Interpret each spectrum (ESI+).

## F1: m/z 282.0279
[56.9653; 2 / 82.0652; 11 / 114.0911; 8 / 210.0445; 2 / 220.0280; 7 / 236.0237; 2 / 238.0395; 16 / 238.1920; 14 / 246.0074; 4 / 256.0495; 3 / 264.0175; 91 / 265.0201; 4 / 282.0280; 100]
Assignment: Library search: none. Ranked ion formulas (unconfirmed): C8H14NO6P2+ 0.18; C8H12NO8S+ 0.13. Neutral losses: H2O to 264.0175, CO2 to 238.0395. Low-mass fragments fit 114.0911 C6H12NO+, 82.0652 C5H8N+. Retention 1.6 min.

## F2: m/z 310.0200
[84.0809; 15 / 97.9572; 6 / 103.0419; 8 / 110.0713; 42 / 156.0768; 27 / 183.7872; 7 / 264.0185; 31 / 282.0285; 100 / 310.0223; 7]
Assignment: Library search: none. No confident formula. Low-mass fragments fit 84.0809 C5H10N+. Retention 1.5 min.

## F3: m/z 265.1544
[64.0027; 2 / 70.0655; 2 / 72.0810; 4 / 77.0379; 2 / 84.0810; 5 [C5H10N+] / 120.0807; 100 [C8H10N+] / 122.0711; 20 / 144.0477; 4 / 145.0311; 2 / 170.9752; 2 / 202.1566; 2 / 204.1757; 2 / 265.1562; 13 [C14H21N2O3+ precursor]]
Assignment: [M+H]+ of C14H20N2O3; probably Phenylalanylvaline, CC(C)C(NC(=O)C(N)Cc1ccccc1)C(=O)O or a near isomer. Class: Carboxylic acids and derivatives. Confidence 0.87. Retention 1.5 min.
Ranked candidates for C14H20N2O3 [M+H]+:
Phenylalanylvaline, CC(C)C(NC(=O)C(N)Cc1ccccc1)C(=O)O, p=0.87
something else, p=0.13

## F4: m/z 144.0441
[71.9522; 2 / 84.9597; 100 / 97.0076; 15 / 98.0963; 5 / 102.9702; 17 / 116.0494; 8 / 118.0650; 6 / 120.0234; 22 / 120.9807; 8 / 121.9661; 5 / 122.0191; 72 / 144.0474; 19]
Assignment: Best ion formula, uncertain: C9H6NO+. A better scan would help confirm this. Much of the strong signal is not assigned to this ion. Retention 1.5 min.

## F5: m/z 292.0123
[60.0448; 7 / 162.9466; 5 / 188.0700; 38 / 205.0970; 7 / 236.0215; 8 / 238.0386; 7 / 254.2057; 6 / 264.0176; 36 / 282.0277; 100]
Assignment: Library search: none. No confident formula. Neutral losses: CO to 264.0176. Low-mass fragments fit 60.0448 C2H6NO+. Retention 1.5 min.

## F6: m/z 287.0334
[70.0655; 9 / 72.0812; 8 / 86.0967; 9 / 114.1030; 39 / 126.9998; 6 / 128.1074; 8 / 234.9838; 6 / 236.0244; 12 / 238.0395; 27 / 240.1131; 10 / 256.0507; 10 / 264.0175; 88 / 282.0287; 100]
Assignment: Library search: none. No confident formula. Low-mass fragments fit 86.0967 C5H12N+, 72.0812 C4H10N+, 70.0655 C4H8N+. Retention 1.6 min.

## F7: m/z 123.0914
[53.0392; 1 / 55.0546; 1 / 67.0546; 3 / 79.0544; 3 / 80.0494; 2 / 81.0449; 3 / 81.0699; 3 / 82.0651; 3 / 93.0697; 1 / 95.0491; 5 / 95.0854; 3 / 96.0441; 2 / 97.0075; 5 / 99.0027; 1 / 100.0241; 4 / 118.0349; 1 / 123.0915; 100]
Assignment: Best ion formula, uncertain: C7H11N2+. Retention 1.6 min.

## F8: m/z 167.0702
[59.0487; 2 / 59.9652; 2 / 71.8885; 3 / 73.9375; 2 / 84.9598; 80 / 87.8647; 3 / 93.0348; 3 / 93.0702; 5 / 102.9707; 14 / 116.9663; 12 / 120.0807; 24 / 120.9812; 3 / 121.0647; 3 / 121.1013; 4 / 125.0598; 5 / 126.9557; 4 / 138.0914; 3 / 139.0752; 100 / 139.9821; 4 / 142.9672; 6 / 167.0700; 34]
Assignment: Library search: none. No confident formula. Neutral losses: CO to 139.0752. Low-mass fragments fit 125.0598 C7H9O2+. Retention 1.5 min.

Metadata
Species: Mus musculus
Mass spectrometer: Q Exactive
Study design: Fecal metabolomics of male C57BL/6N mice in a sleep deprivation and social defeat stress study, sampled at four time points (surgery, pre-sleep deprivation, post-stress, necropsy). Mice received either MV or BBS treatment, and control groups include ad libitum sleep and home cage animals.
Strain: C57BL/6N
Method: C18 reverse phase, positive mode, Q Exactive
Treatment: BBS (control)
Extract: methanol-water (1:1)
Material: stool
Time: pre sleep deprivation
Latitude and longitude as deposited: 42.06 N, 87.67 W
Sleep: ad libitum
Title: ONR Primary - Stool
Keywords: sleep, GNPS, ONR, Stool, Metabolomics
